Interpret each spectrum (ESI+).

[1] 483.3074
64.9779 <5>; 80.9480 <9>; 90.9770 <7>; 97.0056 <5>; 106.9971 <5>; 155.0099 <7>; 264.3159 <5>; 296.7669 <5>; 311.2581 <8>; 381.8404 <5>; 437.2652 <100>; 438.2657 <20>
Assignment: Formula candidates: C23H48O8P+, score 0.40. Precursor loses C2H6O to 437.2652. Elutes at 6.2 min.

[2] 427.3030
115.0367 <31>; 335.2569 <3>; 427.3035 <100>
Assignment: The ion is C22H44NaO6+. Elutes at 6.3 min.
Peaks:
427.3035 = C22H44NaO6+ (precursor)
115.0367 = C3H8NaO3+

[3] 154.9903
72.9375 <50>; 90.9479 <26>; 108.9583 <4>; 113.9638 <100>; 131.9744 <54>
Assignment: Likely inorganic or metal-containing ion. Elutes at 6.3 min.

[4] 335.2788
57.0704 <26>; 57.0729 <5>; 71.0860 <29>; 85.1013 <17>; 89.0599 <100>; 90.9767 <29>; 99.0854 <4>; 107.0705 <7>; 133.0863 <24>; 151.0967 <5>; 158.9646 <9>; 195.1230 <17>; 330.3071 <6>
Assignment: [M+H]+ of C18H38O5; a weak lead is 2-[2-[2-(2-decoxyethoxy)ethoxy]ethoxy]ethanol, CCCCCCCCCCOCCOCCOCCOCCO or something close to it. Likely class: Organooxygen compounds. Elutes at 6.3 min.
Structure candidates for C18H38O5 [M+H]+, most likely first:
2-[2-[2-(2-decoxyethoxy)ethoxy]ethoxy]ethanol, CCCCCCCCCCOCCOCCOCCOCCO (0.68)
none of these (0.32)
Peaks:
195.1230 = C8H19O5+ (C10H20 lost)
151.0967 = C6H15O4+ (C12H24O lost)
107.0705 = C4H11O3+
85.1013 = C6H13+
71.0860 = C5H11+
57.0704 = C4H9+

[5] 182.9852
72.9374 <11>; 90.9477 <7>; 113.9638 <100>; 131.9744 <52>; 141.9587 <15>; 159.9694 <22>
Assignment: Likely inorganic or metal-containing ion. Elutes at 6.4 min.

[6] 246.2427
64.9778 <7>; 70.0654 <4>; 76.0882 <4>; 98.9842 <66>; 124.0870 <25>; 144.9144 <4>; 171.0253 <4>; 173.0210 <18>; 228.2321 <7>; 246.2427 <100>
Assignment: Best ion formula, uncertain: C14H32NO2+. This scan alone may not settle the call. Elutes at 6.2 min.

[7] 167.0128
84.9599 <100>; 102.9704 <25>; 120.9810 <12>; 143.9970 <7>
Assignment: Likely inorganic or metal-containing ion. Elutes at 6.3 min.

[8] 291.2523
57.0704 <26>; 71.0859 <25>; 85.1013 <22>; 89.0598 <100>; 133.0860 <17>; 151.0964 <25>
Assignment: [M+H]+ of C16H34O4; probably 2-[2-(2-decoxyethoxy)ethoxy]ethanol, CCCCCCCCCCOCCOCCOCCO or a near isomer. Likely class: Organooxygen compounds. Elutes at 6.3 min.
Structure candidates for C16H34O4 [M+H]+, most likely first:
2-[2-(2-decoxyethoxy)ethoxy]ethanol, CCCCCCCCCCOCCOCCOCCO (0.73)
none of these (0.27)
Peaks:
151.0964 = C6H15O4+ (C10H20 lost)
85.1013 = C6H13+
71.0859 = C5H11+
57.0704 = C4H9+

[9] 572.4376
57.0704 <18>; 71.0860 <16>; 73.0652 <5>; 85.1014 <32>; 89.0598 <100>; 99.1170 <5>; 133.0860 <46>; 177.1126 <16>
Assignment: [M+NH4]+ of C28H58O10; a weak lead is CCCCCCCCCCOCCOCCOCCOCCOCCOCCOCCOCCOCCO or something close to it. Likely class: Organooxygen compounds. Elutes at 6.3 min.
Structure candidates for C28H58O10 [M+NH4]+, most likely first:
CCCCCCCCCCOCCOCCOCCOCCOCCOCCOCCOCCOCCO (0.53)
CC(C)CCCCCCCOCCOCCOCCOCCOCCOCCOCCOCCOCCO (0.04)
none of these (0.43)
Peaks:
177.1126 = C8H17O4+
133.0860 = C6H13O3+
99.1170 = C7H15+
89.0598 = C4H9O2+
85.1014 = C6H13+
73.0652 = C4H9O+
71.0860 = C5H11+
57.0704 = C4H9+

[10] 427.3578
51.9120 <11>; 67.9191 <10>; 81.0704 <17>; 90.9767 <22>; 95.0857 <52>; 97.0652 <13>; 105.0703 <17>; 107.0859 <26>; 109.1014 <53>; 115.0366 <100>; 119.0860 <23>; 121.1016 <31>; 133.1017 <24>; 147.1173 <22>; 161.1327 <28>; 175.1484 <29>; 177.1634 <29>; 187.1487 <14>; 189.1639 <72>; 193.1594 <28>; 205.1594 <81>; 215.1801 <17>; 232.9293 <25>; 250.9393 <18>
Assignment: Best ion formula, uncertain: C29H47O2+. Another ion of the same compound would help confirm this. Elutes at 6.4 min.
Peaks:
215.1801 = C16H23+
205.1594 = C14H21O+
193.1594 = C13H21O+
189.1639 = C14H21+
187.1487 = C14H19+
177.1634 = C13H21+
175.1484 = C13H19+
161.1327 = C12H17+
147.1173 = C11H15+
133.1017 = C10H13+
121.1016 = C9H13+
119.0860 = C9H11+
109.1014 = C8H13+
107.0859 = C8H11+
105.0703 = C8H9+
97.0652 = C6H9O+
95.0857 = C7H11+
81.0704 = C6H9+

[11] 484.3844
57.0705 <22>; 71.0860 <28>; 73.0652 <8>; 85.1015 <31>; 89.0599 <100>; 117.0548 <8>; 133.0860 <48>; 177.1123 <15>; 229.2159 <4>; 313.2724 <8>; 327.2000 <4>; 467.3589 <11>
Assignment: [M+NH4]+ of C24H50O8; a weak lead is CCCCCCCCCCOCCOCCOCCOCCOCCOCCOCCO or something close to it. Likely class: Organooxygen compounds. Elutes at 6.3 min.
Structure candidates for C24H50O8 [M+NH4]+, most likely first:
CCCCCCCCCCOCCOCCOCCOCCOCCOCCOCCO (0.67)
none of these (0.33)
Peaks:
467.3589 = C24H51O8+ (NH3 lost)
327.2000 = C14H31O8+ (C10H23N lost)
229.2159 = C14H29O2+
177.1123 = C8H17O4+
133.0860 = C6H13O3+
117.0548 = C5H9O3+
89.0599 = C4H9O2+
85.1015 = C6H13+
73.0652 = C4H9O+
71.0860 = C5H11+
57.0705 = C4H9+

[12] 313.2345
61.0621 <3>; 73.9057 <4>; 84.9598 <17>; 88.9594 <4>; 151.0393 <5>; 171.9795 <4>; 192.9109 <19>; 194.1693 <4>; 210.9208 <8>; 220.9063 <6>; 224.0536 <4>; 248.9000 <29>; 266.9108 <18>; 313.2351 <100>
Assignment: The ion is C16H34NaO4+. Another ion of the same compound would help confirm this. Elutes at 6.3 min.

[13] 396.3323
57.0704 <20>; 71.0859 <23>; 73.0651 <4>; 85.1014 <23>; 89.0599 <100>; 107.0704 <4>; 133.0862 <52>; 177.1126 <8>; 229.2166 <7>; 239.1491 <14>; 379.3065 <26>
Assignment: [M+NH4]+ of C20H42O6; a weak lead is 2-[2-[2-[2-(2-decoxyethoxy)ethoxy]ethoxy]ethoxy]ethanol, CCCCCCCCCCOCCOCCOCCOCCOCCO or something close to it. Likely class: Organooxygen compounds. Elutes at 6.3 min.
Structure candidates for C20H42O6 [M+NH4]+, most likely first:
2-[2-[2-[2-(2-decoxyethoxy)ethoxy]ethoxy]ethoxy]ethanol, CCCCCCCCCCOCCOCCOCCOCCOCCO (0.53)
CCCCC(C)CCCCOCCOCCOCCOCCOCCO (0.06)
CCCCCCC(C)CCOCCOCCOCCOCCOCCO (0.05)
CC(C)CCCCCCCOCCOCCOCCOCCOCCO (0.04)
CCCCCC(C)CCCOCCOCCOCCOCCOCCO (0.04)
none of these (0.28)
Peaks:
379.3065 = C20H43O6+ (NH3 lost)
239.1491 = C10H23O6+ (C10H23N lost)
177.1126 = C8H17O4+
133.0862 = C6H13O3+
107.0704 = C4H11O3+
89.0599 = C4H9O2+
85.1014 = C6H13+
73.0651 = C4H9O+
71.0859 = C5H11+
57.0704 = C4H9+

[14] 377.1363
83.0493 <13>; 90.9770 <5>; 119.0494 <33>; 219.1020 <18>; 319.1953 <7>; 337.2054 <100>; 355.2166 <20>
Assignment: The ion is C21H22NaO5+. Another ion of the same compound would help confirm this. Some main peaks are unassigned, so the spectrum may be mixed. Elutes at 6.4 min.

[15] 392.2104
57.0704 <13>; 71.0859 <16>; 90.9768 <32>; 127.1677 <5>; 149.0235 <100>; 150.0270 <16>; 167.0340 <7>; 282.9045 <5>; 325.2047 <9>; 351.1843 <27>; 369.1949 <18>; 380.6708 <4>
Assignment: By mass alone: 71.0859 C5H11+, 57.0704 C4H9+. Elutes at 6.2 min.
